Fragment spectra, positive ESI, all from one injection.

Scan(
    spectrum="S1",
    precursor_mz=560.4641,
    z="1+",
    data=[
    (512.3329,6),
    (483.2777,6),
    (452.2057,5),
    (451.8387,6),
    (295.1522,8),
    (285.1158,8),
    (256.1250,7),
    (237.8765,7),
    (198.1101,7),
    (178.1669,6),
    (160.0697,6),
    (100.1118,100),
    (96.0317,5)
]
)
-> Best ion formula, uncertain: C35H62NO4+. (p = 0.73). Retention 86.9 min.

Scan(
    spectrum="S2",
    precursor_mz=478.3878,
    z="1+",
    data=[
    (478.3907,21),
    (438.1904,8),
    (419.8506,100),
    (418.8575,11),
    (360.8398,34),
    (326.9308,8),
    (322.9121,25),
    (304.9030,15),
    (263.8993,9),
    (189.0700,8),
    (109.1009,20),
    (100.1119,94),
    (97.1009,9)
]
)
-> Low-mass fragments fit 109.1009 C8H13+, 100.1119 C6H14N+, 97.1009 C7H13+. No formula scored well. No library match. Retention 87.1 min.

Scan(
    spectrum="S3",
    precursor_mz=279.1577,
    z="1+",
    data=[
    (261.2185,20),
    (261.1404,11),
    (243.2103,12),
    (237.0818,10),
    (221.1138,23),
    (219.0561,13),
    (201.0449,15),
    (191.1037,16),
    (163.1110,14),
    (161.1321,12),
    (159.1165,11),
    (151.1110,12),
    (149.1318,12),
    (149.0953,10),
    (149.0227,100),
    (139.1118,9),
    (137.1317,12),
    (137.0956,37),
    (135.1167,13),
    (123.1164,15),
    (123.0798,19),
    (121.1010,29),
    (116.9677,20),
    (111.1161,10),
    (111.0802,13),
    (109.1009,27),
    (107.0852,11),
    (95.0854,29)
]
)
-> Peaks explained: 149.0227 C8H5O3+, 137.0956 C9H13O+. Tentatively Dibutyl phthalate, CCCCOC(=O)c1ccccc1C(=O)OCCCC or a related isomer (C16H22O4, [M+H]+). Class: Benzene and substituted derivatives. (p = 0.58). Retention 87.2 min.
Candidates for C16H22O4 [M+H]+, with the chance of each: 7% Dibutyl phthalate, CCCCOC(=O)c1ccccc1C(=O)OCCCC; 4% Butyl isobutyl phthalate, CCCCOC(=O)c1ccccc1C(=O)OCC(C)C; 3% Octyl hydrogen phthalate, CCCCCCCCOC(=O)c1ccccc1C(=O)O; 86% something else

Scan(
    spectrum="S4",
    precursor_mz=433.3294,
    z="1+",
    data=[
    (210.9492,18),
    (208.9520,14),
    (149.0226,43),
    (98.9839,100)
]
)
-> Best ion formula, uncertain: C27H45O4+. Much of the strong signal is not assigned to this ion. Retention 87.4 min.

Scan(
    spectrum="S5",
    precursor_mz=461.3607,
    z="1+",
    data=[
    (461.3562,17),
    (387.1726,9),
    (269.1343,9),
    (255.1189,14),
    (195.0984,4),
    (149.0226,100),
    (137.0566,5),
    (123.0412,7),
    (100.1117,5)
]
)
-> Ion C29H49O4+, likely [M+H]+ of C29H48O4; structure open. Class: Benzene and substituted derivatives. A better scan would help confirm this. (p = 0.74). Retention 87.7 min.
Candidates for C29H48O4 [M+H]+, with the chance of each: 15% 1-O-decyl 2-O-undecyl benzene-1,2-dicarboxylate, CCCCCCCCCCCOC(=O)c1ccccc1C(=O)OCCCCCCCCCC; 5% 2-henicosoxycarbonylbenzoic acid, CCCCCCCCCCCCCCCCCCCCCOC(=O)c1ccccc1C(=O)O; 80% something else

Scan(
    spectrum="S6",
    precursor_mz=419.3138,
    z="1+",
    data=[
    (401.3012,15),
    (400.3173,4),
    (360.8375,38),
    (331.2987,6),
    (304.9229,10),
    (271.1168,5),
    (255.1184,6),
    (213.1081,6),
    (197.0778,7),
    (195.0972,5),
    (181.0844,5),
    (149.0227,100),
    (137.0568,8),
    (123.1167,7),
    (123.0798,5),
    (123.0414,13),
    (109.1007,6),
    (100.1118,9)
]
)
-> Fragment formulas: 401.3012 C26H41O3+, 149.0227 C8H5O3+, 123.1167 C9H15+. Tentatively Diisononyl phthalate, CC(C)CCCCCCOC(=O)c1ccccc1C(=O)OCCCCCCC(C)C or a related isomer (C26H42O4, [M+H]+). (p = 0.56). Retention 87.8 min.
Candidates for C26H42O4 [M+H]+, with the chance of each: 50% Diisononyl phthalate, CC(C)CCCCCCOC(=O)c1ccccc1C(=O)OCCCCCCC(C)C; 50% something else

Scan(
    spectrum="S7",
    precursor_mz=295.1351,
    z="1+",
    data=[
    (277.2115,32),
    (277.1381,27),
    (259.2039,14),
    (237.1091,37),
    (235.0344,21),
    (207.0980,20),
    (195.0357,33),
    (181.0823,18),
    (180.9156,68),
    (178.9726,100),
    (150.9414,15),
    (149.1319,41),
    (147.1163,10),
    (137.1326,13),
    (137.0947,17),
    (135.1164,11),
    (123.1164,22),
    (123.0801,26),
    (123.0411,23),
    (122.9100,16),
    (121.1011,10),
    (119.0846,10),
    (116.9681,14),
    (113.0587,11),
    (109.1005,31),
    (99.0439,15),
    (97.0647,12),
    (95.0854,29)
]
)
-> Low-mass fragments fit 149.1319 C11H17+, 109.1005 C8H13+, 95.0854 C7H11+. No formula scored well. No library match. Retention 87.8 min.

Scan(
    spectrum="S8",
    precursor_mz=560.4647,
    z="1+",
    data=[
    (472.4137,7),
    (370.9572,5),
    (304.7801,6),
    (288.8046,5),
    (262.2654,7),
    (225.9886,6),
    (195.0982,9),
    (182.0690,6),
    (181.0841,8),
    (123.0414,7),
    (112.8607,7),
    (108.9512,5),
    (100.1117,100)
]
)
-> Best ion formula, uncertain: C35H62NO4+. A better scan would help confirm this. (p = 0.74). Retention 87.9 min.

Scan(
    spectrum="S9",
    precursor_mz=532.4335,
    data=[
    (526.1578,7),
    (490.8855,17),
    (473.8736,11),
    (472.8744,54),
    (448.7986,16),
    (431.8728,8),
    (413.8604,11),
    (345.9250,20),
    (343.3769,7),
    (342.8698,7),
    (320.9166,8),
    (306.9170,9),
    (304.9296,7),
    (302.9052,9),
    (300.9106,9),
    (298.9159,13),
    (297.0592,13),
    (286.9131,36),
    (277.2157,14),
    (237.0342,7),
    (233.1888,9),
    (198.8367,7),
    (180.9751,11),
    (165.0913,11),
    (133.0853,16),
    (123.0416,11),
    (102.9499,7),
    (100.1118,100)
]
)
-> Low-mass fragments fit 165.0913 C10H13O2+, 100.1118 C6H14N+. No formula scored well. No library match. Retention 88.1 min.

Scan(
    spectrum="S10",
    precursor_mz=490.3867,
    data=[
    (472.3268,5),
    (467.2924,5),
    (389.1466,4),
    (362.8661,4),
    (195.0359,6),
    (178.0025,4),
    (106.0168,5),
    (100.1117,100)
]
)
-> Best ion formula, uncertain: C30H52NO4+. A better scan would help confirm this. (p = 0.74). Retention 88.1 min.

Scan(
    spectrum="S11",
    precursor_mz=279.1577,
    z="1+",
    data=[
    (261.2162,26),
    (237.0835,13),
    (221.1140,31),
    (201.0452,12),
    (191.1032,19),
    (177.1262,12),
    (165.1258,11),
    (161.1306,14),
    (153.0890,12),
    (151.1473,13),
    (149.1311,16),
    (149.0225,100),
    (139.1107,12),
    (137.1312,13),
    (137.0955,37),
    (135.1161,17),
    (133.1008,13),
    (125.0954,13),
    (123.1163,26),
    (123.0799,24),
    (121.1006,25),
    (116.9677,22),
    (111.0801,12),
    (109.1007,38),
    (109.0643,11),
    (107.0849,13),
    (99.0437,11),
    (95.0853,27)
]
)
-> Mass differences fit C6H10O4 to 133.1008. Main product ions: 149.0225 C8H5O3+, 137.0955 C9H13O+, 123.1163 C9H15+, 121.1006 C9H13+, 109.1007 C8H13+, 95.0853 C7H11+. Ion C16H23O4+, likely [M+H]+ of C16H22O4; structure open. (p = 0.84). Retention 88.2 min.
Candidates for C16H22O4 [M+H]+, with the chance of each: 12% Dibutyl phthalate, CCCCOC(=O)c1ccccc1C(=O)OCCCC; 88% something else

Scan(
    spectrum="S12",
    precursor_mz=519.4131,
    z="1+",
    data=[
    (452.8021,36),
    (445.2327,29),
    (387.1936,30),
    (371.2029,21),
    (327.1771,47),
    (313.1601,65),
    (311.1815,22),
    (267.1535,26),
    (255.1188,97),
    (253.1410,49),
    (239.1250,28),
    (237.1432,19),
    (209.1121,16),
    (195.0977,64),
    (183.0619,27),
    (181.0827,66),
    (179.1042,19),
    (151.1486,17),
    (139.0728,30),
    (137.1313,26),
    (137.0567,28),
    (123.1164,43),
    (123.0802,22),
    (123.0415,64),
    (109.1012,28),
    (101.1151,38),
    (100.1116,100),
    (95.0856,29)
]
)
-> Low-mass fragments fit 123.1164 C9H15+, 100.1116 C6H14N+, 95.0856 C7H11+. No formula scored well. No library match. Retention 88.5 min.

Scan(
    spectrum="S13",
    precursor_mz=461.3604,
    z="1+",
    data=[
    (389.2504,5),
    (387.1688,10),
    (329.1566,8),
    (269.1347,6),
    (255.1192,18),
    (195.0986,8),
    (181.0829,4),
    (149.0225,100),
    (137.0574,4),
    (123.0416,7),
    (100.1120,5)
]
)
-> Ion C29H49O4+, likely [M+H]+ of C29H48O4; structure open. Class: Benzene and substituted derivatives. A better scan would help confirm this. (p = 0.84). Retention 88.8 min.
Candidates for C29H48O4 [M+H]+, with the chance of each: 13% 1-O-decyl 2-O-undecyl benzene-1,2-dicarboxylate, CCCCCCCCCCCOC(=O)c1ccccc1C(=O)OCCCCCCCCCC; 8% 2-henicosoxycarbonylbenzoic acid, CCCCCCCCCCCCCCCCCCCCCOC(=O)c1ccccc1C(=O)O; 79% something else

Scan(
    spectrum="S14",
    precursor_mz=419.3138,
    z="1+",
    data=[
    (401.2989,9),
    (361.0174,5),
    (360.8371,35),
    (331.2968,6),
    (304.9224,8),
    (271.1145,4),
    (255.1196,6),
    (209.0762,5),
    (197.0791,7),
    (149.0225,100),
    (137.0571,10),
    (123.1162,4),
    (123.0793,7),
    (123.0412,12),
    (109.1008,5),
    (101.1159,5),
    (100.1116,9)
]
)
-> Peaks explained: 331.2968 C23H39O+, 197.0791 C10H13O4+, 149.0225 C8H5O3+, 123.1162 C9H15+, 123.0793 C8H11O+, 109.1008 C8H13+. Tentatively Diisononyl phthalate, CC(C)CCCCCCOC(=O)c1ccccc1C(=O)OCCCCCCC(C)C or a related isomer (C26H42O4, [M+H]+). (p = 0.51). Retention 88.8 min.
Candidates for C26H42O4 [M+H]+, with the chance of each: 51% Diisononyl phthalate, CC(C)CCCCCCOC(=O)c1ccccc1C(=O)OCCCCCCC(C)C; 49% something else

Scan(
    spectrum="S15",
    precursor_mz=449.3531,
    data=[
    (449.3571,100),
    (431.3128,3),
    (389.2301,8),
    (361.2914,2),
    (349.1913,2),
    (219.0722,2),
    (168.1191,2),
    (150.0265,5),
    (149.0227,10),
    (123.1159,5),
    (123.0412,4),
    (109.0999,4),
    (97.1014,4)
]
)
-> Low-mass fragments fit 123.1159 C9H15+, 109.0999 C8H13+, 97.1014 C7H13+. No formula scored well. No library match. Retention 88.9 min.

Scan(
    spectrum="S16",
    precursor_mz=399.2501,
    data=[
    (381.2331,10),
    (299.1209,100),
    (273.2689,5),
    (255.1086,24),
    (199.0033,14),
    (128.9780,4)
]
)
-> Ion formula C18H40O7P+; adduct and structure open. A better scan would help confirm this. Much of the strong signal is not assigned to this ion. Retention 89.0 min.

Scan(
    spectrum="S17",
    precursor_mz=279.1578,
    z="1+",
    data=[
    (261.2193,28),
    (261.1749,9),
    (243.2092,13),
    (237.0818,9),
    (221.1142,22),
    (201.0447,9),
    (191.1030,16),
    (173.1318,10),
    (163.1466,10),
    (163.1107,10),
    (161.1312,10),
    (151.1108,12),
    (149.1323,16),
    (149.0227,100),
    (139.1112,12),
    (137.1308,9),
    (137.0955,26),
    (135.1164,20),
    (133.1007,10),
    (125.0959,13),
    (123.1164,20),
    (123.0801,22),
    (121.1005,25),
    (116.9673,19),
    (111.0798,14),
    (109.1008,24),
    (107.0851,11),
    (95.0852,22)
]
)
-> Mass differences fit C6H10O4 to 133.1007. Fragments: 149.0227 C8H5O3+, 137.0955 C9H13O+, 123.0801 C8H11O+, 121.1005 C9H13+, 109.1008 C8H13+, 95.0852 C7H11+. Ion C16H23O4+, likely [M+H]+ of C16H22O4; structure open. Class: Benzene and substituted derivatives. (p = 0.84). Retention 89.2 min.
Candidates for C16H22O4 [M+H]+, with the chance of each: 20% Dibutyl phthalate, CCCCOC(=O)c1ccccc1C(=O)OCCCC; 7% Diisobutyl phthalate, CC(C)COC(=O)c1ccccc1C(=O)OCC(C)C; 6% MEHP, CCCCC(CC)COC(=O)c1ccccc1C(=O)O; 4% Octyl hydrogen phthalate, CCCCCCCCOC(=O)c1ccccc1C(=O)O; 63% something else

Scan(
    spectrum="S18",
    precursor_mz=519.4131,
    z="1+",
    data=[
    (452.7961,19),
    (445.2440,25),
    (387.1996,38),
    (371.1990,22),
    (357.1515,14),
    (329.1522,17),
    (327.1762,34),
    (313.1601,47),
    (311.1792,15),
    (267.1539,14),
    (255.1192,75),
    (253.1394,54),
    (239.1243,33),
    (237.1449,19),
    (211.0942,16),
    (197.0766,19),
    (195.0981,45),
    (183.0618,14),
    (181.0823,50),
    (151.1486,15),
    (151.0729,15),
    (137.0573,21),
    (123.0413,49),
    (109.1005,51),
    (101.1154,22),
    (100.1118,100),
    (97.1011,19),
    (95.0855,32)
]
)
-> Low-mass fragments fit 109.1005 C8H13+, 100.1118 C6H14N+, 95.0855 C7H11+. No formula scored well. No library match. Retention 89.5 min.

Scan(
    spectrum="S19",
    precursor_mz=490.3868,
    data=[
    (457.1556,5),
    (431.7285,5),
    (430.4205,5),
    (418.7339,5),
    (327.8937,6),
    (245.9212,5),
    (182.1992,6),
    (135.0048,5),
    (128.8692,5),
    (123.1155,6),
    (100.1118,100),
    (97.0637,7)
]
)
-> Best ion formula, uncertain: C30H52NO4+. A better scan would help confirm this. (p = 0.74). Retention 89.5 min.

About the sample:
Organism or sample type: Mus musculus
Mass spectrometer: LTQ Orbitrap Velos Pro
Material: lung
Method: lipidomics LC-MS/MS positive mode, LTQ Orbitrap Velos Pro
Time: 2 days
Dataset: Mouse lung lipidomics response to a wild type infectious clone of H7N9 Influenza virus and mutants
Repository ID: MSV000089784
